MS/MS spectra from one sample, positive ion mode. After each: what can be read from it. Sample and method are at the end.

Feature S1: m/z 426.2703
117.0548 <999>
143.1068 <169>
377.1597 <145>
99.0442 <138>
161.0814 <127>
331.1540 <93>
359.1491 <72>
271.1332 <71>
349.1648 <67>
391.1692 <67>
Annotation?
Likely formula C19H36O9 ([M+NH4]+, ion C19H40NO9+). Confidence 0.86. Observed at 8.6 min.
Peaks: 99.0442 = C5H7O2+; 117.0548 = C5H9O3+; 143.1068 = C8H15O2+; 161.0814 = C7H13O4+

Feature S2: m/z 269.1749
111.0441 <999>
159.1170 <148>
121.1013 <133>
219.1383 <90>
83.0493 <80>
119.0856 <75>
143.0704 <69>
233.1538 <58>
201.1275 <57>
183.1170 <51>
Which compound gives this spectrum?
Likely formula C15H24O4 ([M+H]+, ion C15H25O4+). Confidence 0.75. Observed at 8.6 min.
Peaks: 83.0493 = C5H7O+; 111.0441 = C6H7O2+; 119.0856 = C9H11+; 121.1013 = C9H13+; 143.0704 = C7H11O3+; 159.1170 = C12H15+; 183.1170 = C14H15+ (CH10O4 lost); 201.1275 = C14H17O+ (CH8O3 lost); 219.1383 = C14H19O2+ (CH6O2 lost); 233.1538 = C15H21O2+ (2 H2O lost)

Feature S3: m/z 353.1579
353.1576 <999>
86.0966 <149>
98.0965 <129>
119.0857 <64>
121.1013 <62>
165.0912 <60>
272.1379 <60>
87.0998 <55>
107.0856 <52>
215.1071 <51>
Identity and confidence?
Low-mass fragments fit 165.0912 C10H13O2+, 121.1013 C9H13+, 119.0857 C9H11+, 107.0856 C8H11+, 98.0965 C6H12N+, 86.0966 C5H12N+. Commonly read as 86.0966 (leucine or isoleucine immonium), though other structures fit. Observed at 8.6 min.

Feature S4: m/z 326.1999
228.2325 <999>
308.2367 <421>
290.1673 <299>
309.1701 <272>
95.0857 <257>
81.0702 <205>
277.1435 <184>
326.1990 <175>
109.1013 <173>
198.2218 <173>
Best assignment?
Best ion formula, uncertain: C14H32NO5S+. Confidence 0.54. Observed at 8.6 min.
Peaks: 81.0702 = C6H9+; 95.0857 = C7H11+; 109.1013 = C8H13+; 198.2218 = C13H28N+; 228.2325 = C14H30NO+ (H2O4S lost); 326.1990 = C14H32NO5S+ (precursor)

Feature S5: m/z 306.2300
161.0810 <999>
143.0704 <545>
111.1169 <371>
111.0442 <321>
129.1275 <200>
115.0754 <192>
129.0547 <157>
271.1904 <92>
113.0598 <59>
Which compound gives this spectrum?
Low-mass fragments fit 129.1275 C8H17O+, 111.1169 C8H15+. Observed at 8.6 min.

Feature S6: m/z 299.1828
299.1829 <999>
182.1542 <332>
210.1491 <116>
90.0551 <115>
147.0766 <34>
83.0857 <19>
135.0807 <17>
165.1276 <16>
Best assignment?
The ion is C14H28NaO5+. This ion alone may not settle the call. Observed at 8.7 min.

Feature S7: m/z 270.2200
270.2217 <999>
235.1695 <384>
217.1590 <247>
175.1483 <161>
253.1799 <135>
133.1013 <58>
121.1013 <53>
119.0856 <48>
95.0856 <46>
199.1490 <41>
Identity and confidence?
Low-mass fragments fit 133.1013 C10H13+, 121.1013 C9H13+, 119.0856 C9H11+, 95.0856 C7H11+. Observed at 8.7 min.

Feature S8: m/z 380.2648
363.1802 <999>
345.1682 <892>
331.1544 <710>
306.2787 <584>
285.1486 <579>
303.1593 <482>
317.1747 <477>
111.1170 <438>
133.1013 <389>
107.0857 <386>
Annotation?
The ion is C18H38NO7+. A better scan would help confirm this. Observed at 8.7 min.

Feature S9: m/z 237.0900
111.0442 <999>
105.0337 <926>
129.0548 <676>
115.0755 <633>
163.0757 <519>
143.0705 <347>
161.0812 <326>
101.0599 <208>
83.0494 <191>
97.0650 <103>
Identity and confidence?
Best ion formula, uncertain: C10H18ClO4+. Confidence 0.64. Observed at 8.7 min.
Peaks: 83.0494 = C5H7O+; 97.0650 = C6H9O+; 101.0599 = C5H9O2+; 105.0337 = C7H5O+; 111.0442 = C6H7O2+; 115.0755 = C6H11O2+; 129.0548 = C6H9O3+; 143.0705 = C7H11O3+ (C3H7ClO lost); 161.0812 = C7H13O4+ (C3H5Cl lost)

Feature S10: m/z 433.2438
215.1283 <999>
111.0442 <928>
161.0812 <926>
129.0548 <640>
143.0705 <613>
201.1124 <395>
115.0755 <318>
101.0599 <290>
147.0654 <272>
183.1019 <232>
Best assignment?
Likely formula C21H36O9 ([M+H]+, ion C21H37O9+). Confidence 0.75. Observed at 8.8 min.
Peaks: 101.0599 = C5H9O2+; 111.0442 = C6H7O2+; 115.0755 = C6H11O2+; 129.0548 = C6H9O3+; 143.0705 = C7H11O3+; 147.0654 = C6H11O4+; 161.0812 = C7H13O4+; 183.1019 = C10H15O3+; 201.1124 = C10H17O4+; 215.1283 = C11H19O4+

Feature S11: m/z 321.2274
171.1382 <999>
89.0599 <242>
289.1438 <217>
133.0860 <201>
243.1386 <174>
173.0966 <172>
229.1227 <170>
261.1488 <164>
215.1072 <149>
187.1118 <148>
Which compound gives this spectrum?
Best ion formula, uncertain: C16H33O6+. Confidence 0.78. Observed at 8.8 min.
Peaks: 89.0599 = C4H9O2+; 133.0860 = C6H13O3+; 171.1382 = C10H19O2+; 173.0966 = C12H13O+
Candidates for C16H32O6 [M+H]+, with the chance of each: 2-[2-[2-(2-hydroxyethoxy)ethoxy]ethoxy]ethyl octanoate, CCCCCCCC(=O)OCCOCCOCCOCCO: 38%; CCCCC(CC)C(=O)OCCOCCOCCOCCO: 10%; none of these: 52%

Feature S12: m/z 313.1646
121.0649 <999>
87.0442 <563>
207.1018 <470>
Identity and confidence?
Likely formula C16H24O6 ([M+H]+, ion C16H25O6+). Confidence 0.85. Observed at 8.8 min.
Peaks: 87.0442 = C4H7O2+; 121.0649 = C8H9O+; 207.1018 = C12H15O3+
Candidates for C16H24O6 [M+H]+, with the chance of each: COc1ccc(CCC(=O)OCCOCCOCCO)cc1 (in silico): 16%; none of these: 84%

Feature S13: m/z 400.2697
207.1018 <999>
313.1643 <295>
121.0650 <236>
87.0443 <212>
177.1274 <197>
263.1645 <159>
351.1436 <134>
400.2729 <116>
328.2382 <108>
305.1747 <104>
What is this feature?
Tentatively COCCOCCOCCOC(=O)CCc1cc(C)c(O)c(C(C)(C)C)c1 (C21H34O6, [M+NH4]+). Confidence 0.50. Observed at 8.8 min.
Peaks: 87.0443 = C4H7O2+; 121.0650 = C8H9O+; 177.1274 = C12H17O+; 207.1018 = C12H15O3+; 305.1747 = C18H25O4+ (C3H13NO2 lost); 313.1643 = C16H25O6+ (C5H13N lost); 400.2729 = C21H38NO6+ (precursor)
Candidates for C21H34O6 [M+NH4]+, with the chance of each: COCCOCCOCCOC(=O)CCc1cc(C)c(O)c(C(C)(C)C)c1: 50%; none of these: 50%

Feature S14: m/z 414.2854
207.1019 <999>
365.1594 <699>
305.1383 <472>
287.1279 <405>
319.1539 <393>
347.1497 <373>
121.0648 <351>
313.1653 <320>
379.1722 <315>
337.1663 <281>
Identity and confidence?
Best ion formula, uncertain: C22H40NO6+. A better scan would help confirm this. Observed at 8.8 min.

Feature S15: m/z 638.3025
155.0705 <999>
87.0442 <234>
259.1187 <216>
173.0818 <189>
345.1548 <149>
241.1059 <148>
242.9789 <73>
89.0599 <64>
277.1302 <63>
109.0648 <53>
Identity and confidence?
Likely CC(O)CC(=O)OC(C)CC(=O)OC(C)CC(=O)OC(C)CC(=O)OC(C)CC(=O)OC(C)CC(=O)OC(C)CC(=O)O (C28H44O15, [M+NH4]+). Likely class: Carboxylic acids and derivatives. Confidence 0.72. Observed at 8.8 min.
Peaks: 87.0442 = C4H7O2+; 89.0599 = C4H9O2+; 109.0648 = C7H9O+; 155.0705 = C8H11O3+; 173.0818 = C8H13O4+; 259.1187 = C12H19O6+; 345.1548 = C16H25O8+
Candidates for C28H44O15 [M+NH4]+, with the chance of each: CC(O)CC(=O)OC(C)CC(=O)OC(C)CC(=O)OC(C)CC(=O)OC(C)CC(=O)OC(C)CC(=O)OC(C)CC(=O)O: 72%; none of these: 28%

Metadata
Source given for the study: environmental samples
MS platform: Q Exactive
Sample: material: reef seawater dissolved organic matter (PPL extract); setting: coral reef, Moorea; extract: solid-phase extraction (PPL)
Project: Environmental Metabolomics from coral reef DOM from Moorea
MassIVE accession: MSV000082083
